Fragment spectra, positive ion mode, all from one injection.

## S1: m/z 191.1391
Strong (25-100%): 84.0807 [C5H10N+ (loss of C3H9NO3)] 130.0861 [C6H12NO2+ (loss of C2H7NO)] 75.1026 109.0770
Medium (5-25%): 107.0851 70.0285 [C3H4NO+ (loss of C5H15NO2)] 90.0918 [C4H12NO+ (loss of C4H7NO2)] 83.0598 [C4H7N2+ (loss of C4H12O3)] 161.1081 147.1169 110.0711 133.1012 175.1192 121.1014 72.0778
Annotation?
Ion formula probably C8H19N2O3+. Estimated probability 0.69.

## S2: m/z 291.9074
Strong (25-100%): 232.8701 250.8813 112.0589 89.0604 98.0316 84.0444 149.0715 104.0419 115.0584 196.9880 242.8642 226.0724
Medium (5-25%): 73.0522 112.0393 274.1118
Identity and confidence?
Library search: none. No formula scored well. Fragments with one fitting formula: 89.0604 C4H9O2+, 84.0444 C4H6NO+. Commonly read as 89.0604 (polyethylene glycol unit), 84.0444 (glutamate or glutamine fragment), though other structures fit.

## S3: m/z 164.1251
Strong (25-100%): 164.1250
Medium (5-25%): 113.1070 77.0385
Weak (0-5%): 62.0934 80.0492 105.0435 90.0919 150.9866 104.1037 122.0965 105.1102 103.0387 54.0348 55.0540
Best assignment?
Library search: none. No formula scored well. Losses from the precursor: C2H4O2 to 104.1037.

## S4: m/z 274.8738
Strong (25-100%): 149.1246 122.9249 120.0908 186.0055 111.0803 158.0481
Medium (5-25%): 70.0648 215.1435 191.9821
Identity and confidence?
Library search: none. No formula scored well. Fragments with one fitting formula: 70.0648 C4H8N+. Commonly read as 70.0648 (proline immonium), though other structures fit.

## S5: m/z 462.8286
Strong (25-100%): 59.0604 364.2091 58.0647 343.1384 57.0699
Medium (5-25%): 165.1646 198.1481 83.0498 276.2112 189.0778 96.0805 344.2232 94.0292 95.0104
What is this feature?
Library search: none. No formula scored well. Fragments with one fitting formula: 96.0805 C6H10N+, 94.0292 C5H4NO+, 83.0498 C5H7O+, 59.0604 C2H7N2+, 58.0647 C3H8N+, 57.0699 C4H9+.

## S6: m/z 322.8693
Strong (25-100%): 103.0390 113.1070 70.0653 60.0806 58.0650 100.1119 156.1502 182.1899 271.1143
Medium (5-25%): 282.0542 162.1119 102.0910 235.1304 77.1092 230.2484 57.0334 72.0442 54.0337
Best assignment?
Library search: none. No formula scored well. Fragments with one fitting formula: 113.1070 C6H13N2+, 103.0390 C4H7O3+, 100.1119 C6H14N+, 72.0442 C3H6NO+, 70.0653 C4H8N+, 60.0806 C3H10N+, 58.0650 C3H8N+, 57.0334 C3H5O+, 54.0337 C3H4N+. Commonly read as 70.0653 (proline immonium), though other structures fit.

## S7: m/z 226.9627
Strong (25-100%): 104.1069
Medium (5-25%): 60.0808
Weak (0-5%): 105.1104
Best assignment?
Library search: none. No formula scored well.

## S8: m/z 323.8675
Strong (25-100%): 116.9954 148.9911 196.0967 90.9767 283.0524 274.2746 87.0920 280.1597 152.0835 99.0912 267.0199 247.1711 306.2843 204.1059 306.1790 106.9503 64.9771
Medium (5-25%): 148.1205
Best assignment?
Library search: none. No formula scored well. Fragments with one fitting formula: 99.0912 C5H11N2+, 87.0920 C4H11N2+.

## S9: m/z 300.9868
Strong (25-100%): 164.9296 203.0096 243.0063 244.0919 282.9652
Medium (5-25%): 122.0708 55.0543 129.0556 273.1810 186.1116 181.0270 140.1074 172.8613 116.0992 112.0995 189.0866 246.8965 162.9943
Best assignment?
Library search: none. No formula scored well. Losses from the precursor: H3PO4 to 203.0096. Fragments with one fitting formula: 55.0543 C4H7+.

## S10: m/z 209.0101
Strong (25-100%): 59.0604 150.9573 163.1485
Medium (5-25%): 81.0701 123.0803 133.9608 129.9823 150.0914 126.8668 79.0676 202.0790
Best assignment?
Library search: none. No formula scored well.

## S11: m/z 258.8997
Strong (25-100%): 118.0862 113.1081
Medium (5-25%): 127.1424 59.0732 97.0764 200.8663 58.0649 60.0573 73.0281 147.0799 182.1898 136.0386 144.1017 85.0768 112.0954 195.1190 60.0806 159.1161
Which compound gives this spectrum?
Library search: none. No formula scored well. Fragments with one fitting formula: 58.0649 C3H8N+.

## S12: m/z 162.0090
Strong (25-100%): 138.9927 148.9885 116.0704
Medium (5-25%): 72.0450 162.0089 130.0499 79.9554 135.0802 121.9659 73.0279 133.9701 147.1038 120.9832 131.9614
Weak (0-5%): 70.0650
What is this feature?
Probably not a sample metabolite as such: iron adduct ion, FeC3H10N2O2+. Estimated probability 0.96.

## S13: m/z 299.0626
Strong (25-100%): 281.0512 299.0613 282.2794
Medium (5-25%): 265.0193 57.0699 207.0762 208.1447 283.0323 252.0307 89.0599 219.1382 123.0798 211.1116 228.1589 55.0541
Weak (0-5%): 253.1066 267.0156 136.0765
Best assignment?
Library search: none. No formula scored well. Losses from the precursor: H2O to 281.0512. Fragments with one fitting formula: 89.0599 C4H9O2+, 57.0699 C4H9+, 55.0541 C4H7+.

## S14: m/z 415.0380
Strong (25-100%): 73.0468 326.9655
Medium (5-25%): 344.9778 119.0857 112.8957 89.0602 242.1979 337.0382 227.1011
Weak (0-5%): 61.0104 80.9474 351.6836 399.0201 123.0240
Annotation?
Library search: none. No formula scored well. Fragments with one fitting formula: 119.0857 C9H11+, 89.0602 C4H9O2+.

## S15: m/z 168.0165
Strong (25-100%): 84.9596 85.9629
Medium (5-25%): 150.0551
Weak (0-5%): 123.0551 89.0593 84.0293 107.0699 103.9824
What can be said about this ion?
Reads as inorganic or metal-containing ion. Estimated probability 0.80.

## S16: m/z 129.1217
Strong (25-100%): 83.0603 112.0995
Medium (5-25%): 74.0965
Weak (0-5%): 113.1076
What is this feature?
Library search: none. No formula scored well.

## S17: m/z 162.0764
Strong (25-100%): 60.0806 [C3H10N+ (loss of C3H2O4)] 162.0760 [C6H12NO4+ precursor] 147.0759 103.0388 [C4H7O3+ (loss of C2H5NO)]
Medium (5-25%): 130.0498 [C5H8NO3+ (loss of CH4O)] 100.9666 137.1024 81.0445 132.0767 148.9877
Which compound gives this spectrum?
Ion C6H12NO4+, likely [M+H]+ of C6H11NO4; structure open. Estimated probability 0.83.
Structure candidates, most likely first: Glutamic acid gamma methyl ester, COC(=O)CCC(N)C(=O)O as [M+H]+, p=0.06 | methyl 2-acetyloxyprop-2-enoate, C=C(OC(C)=O)C(=O)OC as [M+NH4]+, p=0.05 | COC(=O)CCC(O)C(N)=O as [M+H]+ (in silico), p=0.03 | none of these, p=0.86

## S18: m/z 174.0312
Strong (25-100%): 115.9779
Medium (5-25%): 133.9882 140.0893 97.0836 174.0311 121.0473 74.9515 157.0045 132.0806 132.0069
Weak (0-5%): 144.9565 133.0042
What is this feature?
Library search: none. Candidate ion formulas, none certain: C3H9N3NaO2S+ (36% of fragment height).

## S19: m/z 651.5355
Strong (25-100%): 57.0698 [C4H9+] 71.0854 [C5H11+] 79.0541 [C6H7+] 67.0542 [C5H7+] 91.0541 [C7H7+] 95.0854 [C7H11+] 81.0698 [C6H9+] 129.0700 [C10H9+] 109.1017 [C8H13+] 69.0698 [C5H9+] 93.0698 [C7H9+] 85.1011 [C6H13+] 55.0540 [C4H7+] 107.0853 [C8H11+] 105.0697 [C8H9+]
Medium (5-25%): 59.0604 131.0853 [C10H11+] 97.1014 [C7H13+]
Best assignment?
Ion formula probably C43H71O4+.

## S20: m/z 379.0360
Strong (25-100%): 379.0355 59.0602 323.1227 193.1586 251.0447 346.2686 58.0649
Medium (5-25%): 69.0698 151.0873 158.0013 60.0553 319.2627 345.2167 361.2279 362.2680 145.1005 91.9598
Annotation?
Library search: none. No formula scored well. Fragments with one fitting formula: 145.1005 C11H13+, 69.0698 C5H9+, 59.0602 C2H7N2+, 58.0649 C3H8N+.

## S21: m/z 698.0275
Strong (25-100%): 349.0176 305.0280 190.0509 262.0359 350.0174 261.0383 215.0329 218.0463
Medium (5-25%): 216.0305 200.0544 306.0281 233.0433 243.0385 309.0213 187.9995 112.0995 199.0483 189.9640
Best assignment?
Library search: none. No formula scored well.

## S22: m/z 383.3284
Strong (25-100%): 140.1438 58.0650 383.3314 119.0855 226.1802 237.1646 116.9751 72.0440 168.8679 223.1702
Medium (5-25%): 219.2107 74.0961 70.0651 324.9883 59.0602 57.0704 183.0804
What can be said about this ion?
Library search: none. Candidate ion formulas, none certain: C22H43N2O3+ (76% of fragment height). If right, neutral C22H42N2O3, [M+H]+. If C22H43N2O3+: main product ions: 226.1802 C13H24NO2+, 223.1702 C14H23O2+, 219.2107 C16H27+, 140.1438 C9H18N+, 119.0855 C9H11+, 74.0961 C4H12N+, 72.0440 C3H6NO+, 70.0651 C4H8N+, 59.0602 C2H7N2+, 58.0650 C3H8N+, 57.0704 C4H9+.

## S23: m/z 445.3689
Strong (25-100%): 329.1594 91.0547 [C7H7+] 161.0956 [C11H13O+] 219.1030 213.0860 199.0778 171.1132 97.1010 [C7H13+] 187.0758 [C12H11O2+]
Medium (5-25%): 55.0546 [C4H7+] 315.2340 57.0697 [C4H9+] 69.0696 [C5H9+] 205.1205 441.2703 235.1110 203.1058 [C13H15O2+] 105.0697 [C8H9+]
Annotation?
Ion formula probably C29H49O3+. Estimated probability 0.59.

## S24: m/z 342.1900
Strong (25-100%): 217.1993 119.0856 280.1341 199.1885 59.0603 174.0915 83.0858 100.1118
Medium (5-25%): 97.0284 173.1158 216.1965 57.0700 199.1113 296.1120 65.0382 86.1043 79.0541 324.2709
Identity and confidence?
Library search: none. No formula scored well. Fragments with one fitting formula: 119.0856 C9H11+, 100.1118 C6H14N+, 97.0284 C5H5O2+, 83.0858 C6H11+, 79.0541 C6H7+, 65.0382 C5H5+, 59.0603 C2H7N2+, 57.0700 C4H9+.

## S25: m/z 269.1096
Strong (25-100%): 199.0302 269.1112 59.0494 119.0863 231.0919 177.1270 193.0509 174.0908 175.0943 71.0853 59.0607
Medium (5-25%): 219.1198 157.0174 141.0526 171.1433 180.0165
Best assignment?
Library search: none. No formula scored well. Fragments with one fitting formula: 71.0853 C5H11+, 59.0607 C2H7N2+, 59.0494 C3H7O+.
